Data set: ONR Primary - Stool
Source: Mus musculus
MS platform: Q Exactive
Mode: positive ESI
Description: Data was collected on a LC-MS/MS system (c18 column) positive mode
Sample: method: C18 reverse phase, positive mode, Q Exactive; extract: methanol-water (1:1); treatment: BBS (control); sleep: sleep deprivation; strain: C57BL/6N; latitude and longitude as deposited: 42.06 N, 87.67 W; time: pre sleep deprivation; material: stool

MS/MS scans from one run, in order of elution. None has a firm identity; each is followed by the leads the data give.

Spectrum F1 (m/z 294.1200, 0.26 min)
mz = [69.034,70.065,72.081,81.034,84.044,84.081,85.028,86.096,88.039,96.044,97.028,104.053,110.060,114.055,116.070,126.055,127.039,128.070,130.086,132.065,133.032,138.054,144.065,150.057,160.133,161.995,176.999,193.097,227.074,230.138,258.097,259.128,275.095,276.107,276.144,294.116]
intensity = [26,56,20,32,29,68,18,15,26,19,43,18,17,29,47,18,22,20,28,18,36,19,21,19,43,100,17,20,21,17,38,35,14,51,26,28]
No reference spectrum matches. Formula: undetermined. By mass alone: 160.133 C8H18NO2+, 144.065 C6H10NO3+, 132.065 C5H10NO3+, 130.086 C6H12NO2+, 128.070 C6H10NO2+, 127.039 C6H7O3+, 126.055 C6H8NO2+, 116.070 C5H10NO2+, 114.055 C5H8NO2+, 110.060 C6H8NO+, 97.028 C5H5O2+, 96.044 C5H6NO+, 88.039 C3H6NO2+, 86.096 C5H12N+, 85.028 C4H5O2+, 84.081 C5H10N+, 84.044 C4H6NO+, 81.034 C5H5O+, 72.081 C4H10N+, 70.065 C4H8N+, 69.034 C4H5O+.

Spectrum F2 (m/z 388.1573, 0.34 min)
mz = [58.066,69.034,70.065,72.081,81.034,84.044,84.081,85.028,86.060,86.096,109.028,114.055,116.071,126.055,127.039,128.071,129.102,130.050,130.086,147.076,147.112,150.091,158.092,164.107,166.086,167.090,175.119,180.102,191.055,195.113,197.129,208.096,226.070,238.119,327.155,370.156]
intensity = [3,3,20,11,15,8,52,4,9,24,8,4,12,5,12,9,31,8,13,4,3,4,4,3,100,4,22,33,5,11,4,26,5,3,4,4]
C17H26NO9+; most likely C17H25NO9 as [M+H]+. No structure assigned.
Peaks:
70.065 C4H8N+
72.081 C4H10N+
81.034 C5H5O+
84.044 C4H6NO+
84.081 C5H10N+
85.028 C4H5O2+
86.060 C4H8NO+
86.096 C5H12N+
109.028 C6H5O2+
116.071 C5H10NO2+
126.055 C6H8NO2+
127.039 C6H7O3+
128.071 C6H10NO2+
130.050 C5H8NO3+
130.086 C6H12NO2+
166.086 C9H12NO2+
180.102 C10H14NO2+
191.055 C7H11O6+
208.096 C11H14NO3+
226.070 C10H12NO5+

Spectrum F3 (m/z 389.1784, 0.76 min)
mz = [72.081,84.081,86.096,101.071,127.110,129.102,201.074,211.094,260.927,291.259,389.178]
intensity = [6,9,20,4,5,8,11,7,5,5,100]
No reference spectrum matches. Candidate ion formulas, none certain: C20H26FN4OS+, score 0.78. Top candidate: [M+H]+ of C20H25FN4OS. Under C20H26FN4OS+: assigned ions: 211.094 C12H16FS+, 201.074 C10H14FOS+, 129.102 C6H13N2O+, 101.071 C4H9N2O+, 86.096 C5H12N+, 84.081 C5H10N+, 72.081 C4H10N+.

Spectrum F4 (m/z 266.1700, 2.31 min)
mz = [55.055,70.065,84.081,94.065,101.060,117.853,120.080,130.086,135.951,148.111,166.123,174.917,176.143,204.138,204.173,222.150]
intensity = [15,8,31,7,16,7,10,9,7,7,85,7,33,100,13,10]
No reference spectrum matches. Formula: undetermined. By mass alone: 130.086 C6H12NO2+, 120.080 C8H10N+, 101.060 C5H9O2+, 94.065 C6H8N+, 84.081 C5H10N+, 70.065 C4H8N+, 55.055 C4H7+.

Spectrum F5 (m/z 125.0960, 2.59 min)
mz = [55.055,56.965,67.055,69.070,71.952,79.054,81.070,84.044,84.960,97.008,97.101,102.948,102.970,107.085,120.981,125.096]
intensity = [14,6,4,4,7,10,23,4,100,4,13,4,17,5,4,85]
C8H13O+; most likely C8H12O as [M+H]+. No structure assigned.

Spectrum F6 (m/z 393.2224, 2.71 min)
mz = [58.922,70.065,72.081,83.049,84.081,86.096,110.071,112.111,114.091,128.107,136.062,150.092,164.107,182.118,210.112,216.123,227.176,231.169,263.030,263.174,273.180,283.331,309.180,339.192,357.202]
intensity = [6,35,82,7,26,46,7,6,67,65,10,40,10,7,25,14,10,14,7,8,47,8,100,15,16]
C17H33N2O8+; most likely C17H32N2O8 as [M+H]+. No structure assigned. Class: Carboxylic acids and derivatives.
Peaks:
70.065 C4H8N+
72.081 C4H10N+
83.049 C5H7O+
84.081 C5H10N+
86.096 C5H12N+
114.091 C6H12NO+
128.107 C7H14NO+
150.092 C9H12NO+
164.107 C10H14NO+
182.118 C10H16NO2+
210.112 C11H16NO3+
216.123 C10H18NO4+
231.169 C11H23N2O3+
273.180 C13H25N2O4+
309.180 C16H25N2O4+ (CH8O4 lost)
339.192 C17H27N2O5+ (3 H2O lost)
357.202 C17H29N2O6+ (2 H2O lost)

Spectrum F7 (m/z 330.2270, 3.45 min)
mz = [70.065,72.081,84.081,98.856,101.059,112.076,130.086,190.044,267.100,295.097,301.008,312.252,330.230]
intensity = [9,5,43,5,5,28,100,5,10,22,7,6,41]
C17H32NO5+; most likely C17H31NO5 as [M+H]+. No structure assigned.
Peaks:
70.065 C4H8N+
72.081 C4H10N+
84.081 C5H10N+
101.059 C5H9O2+
112.076 C6H10NO+
130.086 C6H12NO2+
330.230 precursor

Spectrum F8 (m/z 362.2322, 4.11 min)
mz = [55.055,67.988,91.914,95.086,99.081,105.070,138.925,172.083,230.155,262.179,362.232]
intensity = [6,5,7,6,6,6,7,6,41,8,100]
Tentative composition C21H32NO4+.

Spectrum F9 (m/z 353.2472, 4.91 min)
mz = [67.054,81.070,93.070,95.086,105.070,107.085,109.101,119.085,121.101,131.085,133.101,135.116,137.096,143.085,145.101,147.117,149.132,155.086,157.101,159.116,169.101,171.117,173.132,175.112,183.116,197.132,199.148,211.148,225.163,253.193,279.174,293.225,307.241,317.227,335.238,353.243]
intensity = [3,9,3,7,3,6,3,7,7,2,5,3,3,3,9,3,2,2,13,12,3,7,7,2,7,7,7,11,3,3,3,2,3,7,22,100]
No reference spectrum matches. Formula: undetermined. Neutral losses: 2 H2O to 317.227, CH2O2 to 307.241. By mass alone: 173.132 C13H17+, 171.117 C13H15+, 169.101 C13H13+, 159.116 C12H15+, 157.101 C12H13+, 155.086 C12H11+, 149.132 C11H17+, 147.117 C11H15+, 145.101 C11H13+, 143.085 C11H11+, 137.096 C9H13O+, 135.116 C10H15+, 133.101 C10H13+, 131.085 C10H11+, 121.101 C9H13+, 119.085 C9H11+, 109.101 C8H13+, 107.085 C8H11+, 105.070 C8H9+, 95.086 C7H11+, 93.070 C7H9+, 81.070 C6H9+, 67.054 C5H7+.

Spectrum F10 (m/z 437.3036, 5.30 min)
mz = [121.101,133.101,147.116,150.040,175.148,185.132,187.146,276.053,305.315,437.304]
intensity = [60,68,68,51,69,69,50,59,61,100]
Tentative composition C29H41O3+.
Peaks:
121.101 C9H13+
133.101 C10H13+
147.116 C11H15+
175.148 C13H19+
185.132 C14H17+
437.304 precursor
Candidates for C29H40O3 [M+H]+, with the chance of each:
CC(OC(=O)c1ccccc1)C1CCC2C3CC=C4CC(C)(O)CCC4(C)C3CCC12C 0.17
CC1(C)CCCC2(C)C1CC(OC(=O)C=Cc1ccccc1)C13CCC(CC21)C(C)(O)C3 0.08
CC1(C)CCCC2(COC(=O)C=Cc3ccccc3)C1CCC13CCC(CC12)C(C)(O)C3 0.08
something else 0.67

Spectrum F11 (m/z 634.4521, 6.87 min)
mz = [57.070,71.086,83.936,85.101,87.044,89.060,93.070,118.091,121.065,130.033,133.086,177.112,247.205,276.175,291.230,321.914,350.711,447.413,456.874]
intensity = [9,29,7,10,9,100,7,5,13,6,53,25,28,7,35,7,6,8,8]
[M+NH4]+ of C33H60O10; best candidate, uncertain: Nonoxynol-9, CCCCCCCCCc1ccc(OCCOCCOCCOCCOCCOCCOCCOCCOCCO)cc1.
Peaks:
57.070 C4H9+
71.086 C5H11+
85.101 C6H13+
87.044 C4H7O2+
89.060 C4H9O2+
93.070 C7H9+
121.065 C8H9O+
133.086 C6H13O3+
177.112 C8H17O4+
247.205 C17H27O+
276.175 C20H22N+
Candidates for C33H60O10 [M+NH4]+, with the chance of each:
Nonoxynol-9, CCCCCCCCCc1ccc(OCCOCCOCCOCCOCCOCCOCCOCCOCCO)cc1 0.52
CCCCCCC(C)(C)c1ccc(OCCOCCOCCOCCOCCOCCOCCOCCOCCO)cc1 0.08
CCC(C)CC(C)(CC)c1ccc(OCCOCCOCCOCCOCCOCCOCCOCCOCCO)cc1 0.06
CCC(C)CCC(CC)c1ccc(OCCOCCOCCOCCOCCOCCOCCOCCOCCO)cc1 0.06
something else 0.28
